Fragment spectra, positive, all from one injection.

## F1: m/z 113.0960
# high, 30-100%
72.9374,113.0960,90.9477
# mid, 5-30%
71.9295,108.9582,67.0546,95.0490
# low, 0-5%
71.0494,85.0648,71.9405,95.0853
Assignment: Ion formula probably C7H13O+. Some main peaks are unassigned, so the spectrum may be mixed. It comes off at 61 s.

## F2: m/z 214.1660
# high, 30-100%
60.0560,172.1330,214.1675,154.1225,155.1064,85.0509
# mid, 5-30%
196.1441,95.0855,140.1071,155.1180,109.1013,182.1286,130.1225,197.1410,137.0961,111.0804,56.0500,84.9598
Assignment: Ion formula probably C9H20N5O+. It comes off at 76 s.

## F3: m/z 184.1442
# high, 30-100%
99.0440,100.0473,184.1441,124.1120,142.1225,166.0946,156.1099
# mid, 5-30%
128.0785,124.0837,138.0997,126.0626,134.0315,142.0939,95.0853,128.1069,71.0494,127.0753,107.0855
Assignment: The ion is C9H18N3O+. This ion alone may not settle the call. It comes off at 81 s.

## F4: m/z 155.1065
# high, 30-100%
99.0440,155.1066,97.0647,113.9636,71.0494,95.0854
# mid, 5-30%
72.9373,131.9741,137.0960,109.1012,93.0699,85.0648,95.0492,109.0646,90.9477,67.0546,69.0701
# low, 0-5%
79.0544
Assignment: C9H15O2+; most likely C9H14O2 as [M+H]+. No structure assigned. (p = 0.86). It comes off at 82 s.
Fragment ions: 155.1066: C9H15O2+ (precursor); 137.0960: C9H13O+ (loss of H2O); 109.1012: C8H13+ (loss of CH2O2); 109.0646: C7H9O+ (loss of C2H6O); 99.0440: C5H7O2+ (loss of C4H8); 97.0647: C6H9O+ (loss of C3H6O); 95.0854: C7H11+ (loss of C2H4O2); 95.0492: C6H7O+ (loss of C3H8O); 93.0699: C7H9+ (loss of C2H6O2); 85.0648: C5H9O+ (loss of C4H6O); 79.0544: C6H7+ (loss of C3H8O2); 71.0494: C4H7O+ (loss of C5H8O); 69.0701: C5H9+ (loss of C4H6O2); 67.0546: C5H7+ (loss of C4H8O2)

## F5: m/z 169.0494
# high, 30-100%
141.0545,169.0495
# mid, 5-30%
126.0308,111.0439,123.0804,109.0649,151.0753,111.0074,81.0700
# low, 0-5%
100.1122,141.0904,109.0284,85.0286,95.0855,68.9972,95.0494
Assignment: Tentatively 2,6-Dimethoxyquinone, COC1=CC(=O)C=C(OC)C1=O (C8H8O4, [M+H]+). Class: Organooxygen compounds. (p = 0.67). It comes off at 75 s.
Candidates for C8H8O4 [M+H]+, with the chance of each: 2,6-Dimethoxyquinone, COC1=CC(=O)C=C(OC)C1=O, p=0.67; 2,5-Dimethoxy-1,4-benzoquinone, COC1=CC(=O)C(OC)=CC1=O, p=0.08; 4,5-dimethoxycyclohexa-3,5-diene-1,2-dione, COC1=CC(=O)C(=O)C=C1OC, p=0.07; 3,5-dimethoxycyclohexa-3,5-diene-1,2-dione, COC1=CC(=O)C(=O)C(OC)=C1, p=0.03; something else, p=0.15
Fragment ions: 169.0495: C8H9O4+ (precursor); 141.0545: C7H9O3+ (loss of CO); 126.0308: C6H6O3+•; 111.0439: C6H7O2+ (loss of C2H2O2); 111.0074: C5H3O3+ (loss of C3H6O); 109.0284: C6H5O2+ (loss of C2H4O2); 81.0700: C6H9+ (loss of C2O4)

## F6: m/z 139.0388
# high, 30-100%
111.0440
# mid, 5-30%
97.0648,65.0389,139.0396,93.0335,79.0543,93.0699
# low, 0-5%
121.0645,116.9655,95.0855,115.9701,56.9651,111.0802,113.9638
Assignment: C7H7O3+; most likely C7H6O3 as [M+H]+. No structure assigned. (p = 0.85). It comes off at 63 s.
Candidates for C7H6O3 [M+H]+, with the chance of each: 3,4-Dihydroxybenzaldehyde, O=Cc1ccc(O)c(O)c1, p=0.38; 2,5-Dihydroxybenzaldehyde, O=Cc1cc(O)ccc1O, p=0.11; 2,3-Dihydroxybenzaldehyde, O=Cc1cccc(O)c1O, p=0.10; 3,5-Dihydroxybenzaldehyde, O=Cc1cc(O)cc(O)c1, p=0.04; something else, p=0.37
Fragment ions: 139.0396: C7H7O3+ (precursor); 111.0440: C6H7O2+ (loss of CO); 93.0335: C6H5O+ (loss of CH2O2); 65.0389: C5H5+ (loss of C2H2O3)

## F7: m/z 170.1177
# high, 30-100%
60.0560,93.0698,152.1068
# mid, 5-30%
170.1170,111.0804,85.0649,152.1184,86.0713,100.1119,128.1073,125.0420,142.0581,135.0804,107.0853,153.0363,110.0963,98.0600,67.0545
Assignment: Ion formula probably C9H16NO2+. (p = 0.81). It comes off at 80 s.
Fragment ions: 170.1170: C9H16NO2+ (precursor); 152.1068: C9H14NO+ (loss of H2O); 135.0804: C9H11O+ (loss of H2O + NH3); 128.1073: C7H14NO+ (loss of C2H2O); 111.0804: C7H11O+ (loss of C2H5NO); 110.0963: C7H12N+ (loss of C2H4O2); 107.0853: C8H11+ (loss of CH5NO2); 100.1119: C6H14N+ (loss of C3H2O2); 98.0600: C5H8NO+ (loss of C4H8O); 93.0698: C7H9+ (loss of C2H7NO2); 85.0649: C5H9O+ (loss of C4H7NO); 67.0545: C5H7+

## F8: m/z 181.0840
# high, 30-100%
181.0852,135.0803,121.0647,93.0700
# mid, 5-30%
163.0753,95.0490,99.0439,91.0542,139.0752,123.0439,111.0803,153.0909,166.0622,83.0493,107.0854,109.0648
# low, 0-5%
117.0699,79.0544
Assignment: Small ions: 153.0909 C9H13O2+, 135.0803 C9H11O+, 123.0439 C7H7O2+, 121.0647 C8H9O+, 111.0803 C7H11O+, 109.0648 C7H9O+, 107.0854 C8H11+, 99.0439 C5H7O2+, 95.0490 C6H7O+, 91.0542 C7H7+, 83.0493 C5H7O+. Possible markers: 91.0542 (benzyl or tropylium). It comes off at 74 s.

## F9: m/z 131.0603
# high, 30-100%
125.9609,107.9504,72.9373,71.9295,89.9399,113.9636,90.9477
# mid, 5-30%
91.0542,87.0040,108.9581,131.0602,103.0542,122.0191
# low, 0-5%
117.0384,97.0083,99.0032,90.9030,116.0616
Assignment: The ion is C8H7N2+. A better scan would help confirm this. Some main peaks are unassigned, so the spectrum may be mixed. It comes off at 61 s.

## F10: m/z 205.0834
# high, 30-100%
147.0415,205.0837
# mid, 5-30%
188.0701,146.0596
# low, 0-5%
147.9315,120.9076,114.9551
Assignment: Ion formula probably C10H14NaO3+. A better scan would help confirm this. (p = 0.79). It comes off at 66 s.
Fragment ions: 205.0837: C10H14NaO3+ (precursor); 147.0415: C7H8NaO2+ (loss of C3H6O)

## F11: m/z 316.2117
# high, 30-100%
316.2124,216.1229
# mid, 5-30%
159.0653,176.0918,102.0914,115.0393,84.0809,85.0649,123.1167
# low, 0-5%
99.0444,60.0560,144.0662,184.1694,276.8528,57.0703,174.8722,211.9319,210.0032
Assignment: Tentatively COC(=O)CCC(=O)OCCN1C(C)(C)CC(O)CC1(C)C (C16H29NO5, [M+H]+). (p = 0.65). It comes off at 70 s.
Candidates for C16H29NO5 [M+H]+, with the chance of each: COC(=O)CCC(=O)OCCN1C(C)(C)CC(O)CC1(C)C, p=0.65; C=C(CC(=O)OC)OOCCN1C(C)(C)CC(O)CC1(C)C, p=0.06; COC(=O)CCC(=O)OCCN1C(C)(C)CCC(O)C1(C)C, p=0.03; something else, p=0.26
Fragment ions: 316.2124: C16H30NO5+ (precursor); 216.1229: C10H18NO4+; 184.1694: C11H22NO+; 176.0918: C7H14NO4+; 159.0653: C7H11O4+; 144.0662: C6H10NO3+; 123.1167: C9H15+; 115.0393: C5H7O3+; 102.0914: C5H12NO+; 99.0444: C5H7O2+; 85.0649: C5H9O+; 84.0809: C5H10N+

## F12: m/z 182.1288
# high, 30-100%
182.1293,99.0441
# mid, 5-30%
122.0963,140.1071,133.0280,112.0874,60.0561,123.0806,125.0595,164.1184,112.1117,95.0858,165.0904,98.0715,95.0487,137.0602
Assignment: Ion formula probably C9H16N3O+. (p = 0.61). It comes off at 76 s.
Candidates for C9H15N3O [M+H]+, with the chance of each: 2-amino-6-(3-methylbutyl)pyrimidin-4(3H)-one, CC(C)CCc1cc(=O)[nH]c(N)n1, p=0.24; 2-amino-4-pentyl-1H-pyrimidin-6-one, CCCCCc1cc(=O)[nH]c(N)n1, p=0.06; something else, p=0.70
Fragment ions: 182.1293: C9H16N3O+ (precursor); 164.1184: C9H14N3+ (loss of H2O); 140.1071: C8H14NO+ (loss of CH2N2); 123.0806: C8H11O+ (loss of CH5N3); 122.0963: C8H12N+ (loss of CH4N2O); 112.1117: C7H14N+ (loss of C2H2N2O); 112.0874: C5H10N3+ (loss of C4H6O); 98.0715: C4H8N3+ (loss of C5H8O); 95.0858: C7H11+ (loss of C2H5N3O); 95.0487: C6H7O+ (loss of C3H9N3)

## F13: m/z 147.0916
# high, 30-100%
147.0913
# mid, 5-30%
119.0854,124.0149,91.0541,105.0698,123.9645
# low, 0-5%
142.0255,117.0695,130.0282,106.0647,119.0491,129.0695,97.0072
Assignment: C9H11N2+; most likely C9H10N2 as [M+H]+. No structure assigned. It comes off at 71 s.

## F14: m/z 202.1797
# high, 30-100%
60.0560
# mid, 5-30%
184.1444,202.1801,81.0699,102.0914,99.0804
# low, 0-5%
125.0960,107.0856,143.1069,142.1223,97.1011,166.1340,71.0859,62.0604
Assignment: Ion formula probably C11H24NO2+. (p = 0.77). It comes off at 80 s.
Fragment ions: 202.1801: C11H24NO2+ (precursor); 125.0960: C8H13O+ (loss of C3H11NO); 102.0914: C5H12NO+; 99.0804: C6H11O+; 81.0699: C6H9+

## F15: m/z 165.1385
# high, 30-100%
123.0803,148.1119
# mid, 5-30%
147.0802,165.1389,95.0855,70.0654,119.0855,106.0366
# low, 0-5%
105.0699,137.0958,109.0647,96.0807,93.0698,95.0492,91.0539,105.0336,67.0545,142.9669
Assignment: C10H17N2+; most likely C10H16N2 as [M+H]+. No structure assigned. Some main peaks are unassigned, so the spectrum may be mixed. It comes off at 66 s.

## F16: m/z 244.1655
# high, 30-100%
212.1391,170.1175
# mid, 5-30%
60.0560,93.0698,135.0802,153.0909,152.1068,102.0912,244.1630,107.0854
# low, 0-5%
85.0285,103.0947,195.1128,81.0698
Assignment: Ion formula probably C11H22N3O3+. (p = 0.51). It comes off at 84 s.
Fragment ions: 244.1630: C11H22N3O3+ (precursor); 212.1391: C10H18N3O2+ (loss of CH4O); 170.1175: C9H16NO2+ (loss of C2H6N2O); 153.0909: C9H13O2+ (loss of C2H9N3O); 152.1068: C9H14NO+ (loss of C2H8N2O2); 135.0802: C9H11O+; 107.0854: C8H11+; 102.0912: C5H12NO+; 93.0698: C7H9+; 85.0285: C4H5O2+

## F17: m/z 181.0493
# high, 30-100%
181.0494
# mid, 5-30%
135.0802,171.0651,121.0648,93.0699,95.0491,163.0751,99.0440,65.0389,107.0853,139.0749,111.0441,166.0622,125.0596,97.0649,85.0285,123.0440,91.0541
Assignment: The ion is C9H9O4+. (p = 1.00). It comes off at 85 s.
Fragment ions: 181.0494: C9H9O4+ (precursor); 125.0596: C7H9O2+ (loss of C2O2); 123.0440: C7H7O2+ (loss of C2H2O2); 111.0441: C6H7O2+ (loss of C3H2O2); 99.0440: C5H7O2+ (loss of C4H2O2); 97.0649: C6H9O+ (loss of C3O3); 95.0491: C6H7O+ (loss of C3H2O3); 93.0699: C7H9+ (loss of C2O4); 91.0541: C7H7+ (loss of C2H2O4); 85.0285: C4H5O2+ (loss of C5H4O2); 65.0389: C5H5+

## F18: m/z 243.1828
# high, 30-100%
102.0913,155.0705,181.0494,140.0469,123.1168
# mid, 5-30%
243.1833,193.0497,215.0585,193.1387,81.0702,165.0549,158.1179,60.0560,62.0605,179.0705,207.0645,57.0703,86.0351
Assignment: Small ions: 158.1179 C8H16NO2+, 123.1168 C9H15+, 102.0913 C5H12NO+, 81.0702 C6H9+, 62.0605 C2H8NO+, 57.0703 C4H9+. It comes off at 75 s.

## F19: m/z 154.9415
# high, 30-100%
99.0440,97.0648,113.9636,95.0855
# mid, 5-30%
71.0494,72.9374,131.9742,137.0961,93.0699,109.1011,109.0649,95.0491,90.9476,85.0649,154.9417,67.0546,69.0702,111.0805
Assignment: Reads as inorganic or metal-containing ion. A better scan would help confirm this. (p = 0.78). It comes off at 82 s.

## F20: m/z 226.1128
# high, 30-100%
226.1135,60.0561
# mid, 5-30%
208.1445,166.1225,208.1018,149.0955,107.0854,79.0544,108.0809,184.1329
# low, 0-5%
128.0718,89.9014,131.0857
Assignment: Losses from the precursor: H2O to 208.1018. Small ions: 166.1225 C10H16NO+. It comes off at 83 s.

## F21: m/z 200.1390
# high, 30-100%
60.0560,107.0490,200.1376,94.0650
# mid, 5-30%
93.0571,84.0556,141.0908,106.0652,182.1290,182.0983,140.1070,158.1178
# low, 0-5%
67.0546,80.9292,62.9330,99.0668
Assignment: Ion formula probably C9H18N3O2+. A better scan would help confirm this. (p = 0.88). It comes off at 65 s.
Fragment ions: 200.1376: C9H18N3O2+ (precursor); 182.1290: C9H16N3O+ (loss of H2O); 158.1178: C8H16NO2+ (loss of CH2N2); 141.0908: C8H13O2+ (loss of CH5N3); 140.1070: C8H14NO+ (loss of CH4N2O); 107.0490: C7H7O+ (loss of C2H11N3O); 106.0652: C7H8N+ (loss of C2H10N2O2); 94.0650: C6H8N+; 93.0571: C6H7N+•; 84.0556: C3H6N3+; 67.0546: C5H7+

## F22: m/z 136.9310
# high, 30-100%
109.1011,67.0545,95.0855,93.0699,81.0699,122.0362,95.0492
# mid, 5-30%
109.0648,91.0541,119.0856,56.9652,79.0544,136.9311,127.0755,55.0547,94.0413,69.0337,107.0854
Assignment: Losses from the precursor: HPO3 to 56.9652. It comes off at 83 s.

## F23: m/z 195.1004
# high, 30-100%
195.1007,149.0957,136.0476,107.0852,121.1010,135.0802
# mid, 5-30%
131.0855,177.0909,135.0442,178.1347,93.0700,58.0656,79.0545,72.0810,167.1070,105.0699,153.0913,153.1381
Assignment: Losses from the precursor: CH2O2 to 149.0957, C2H4O2 to 135.0802, CH2O2 + H2O to 131.0855, C2H2O3 to 121.1010. Small ions: 167.1070 C10H15O2+, 153.0913 C9H13O2+, 149.0957 C10H13O+, 135.0802 C9H11O+, 131.0855 C10H11+, 121.1010 C9H13+, 107.0852 C8H11+, 105.0699 C8H9+, 93.0700 C7H9+, 79.0545 C6H7+, 72.0810 C4H10N+, 58.0656 C3H8N+. It comes off at 73 s.

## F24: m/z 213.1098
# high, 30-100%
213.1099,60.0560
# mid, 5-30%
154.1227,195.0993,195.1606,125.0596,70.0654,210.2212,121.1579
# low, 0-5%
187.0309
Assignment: Losses from the precursor: H2O to 195.0993. Small ions: 70.0654 C4H8N+. It comes off at 70 s.

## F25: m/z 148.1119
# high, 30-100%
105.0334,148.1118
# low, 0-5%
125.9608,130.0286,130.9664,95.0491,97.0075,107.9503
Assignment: The ion is C10H14N+. This ion alone may not settle the call. Some main peaks are unassigned, so the spectrum may be mixed. It comes off at 64 s.

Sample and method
Source given for the study: environmental samples
Acquired on: Q Exactive
Study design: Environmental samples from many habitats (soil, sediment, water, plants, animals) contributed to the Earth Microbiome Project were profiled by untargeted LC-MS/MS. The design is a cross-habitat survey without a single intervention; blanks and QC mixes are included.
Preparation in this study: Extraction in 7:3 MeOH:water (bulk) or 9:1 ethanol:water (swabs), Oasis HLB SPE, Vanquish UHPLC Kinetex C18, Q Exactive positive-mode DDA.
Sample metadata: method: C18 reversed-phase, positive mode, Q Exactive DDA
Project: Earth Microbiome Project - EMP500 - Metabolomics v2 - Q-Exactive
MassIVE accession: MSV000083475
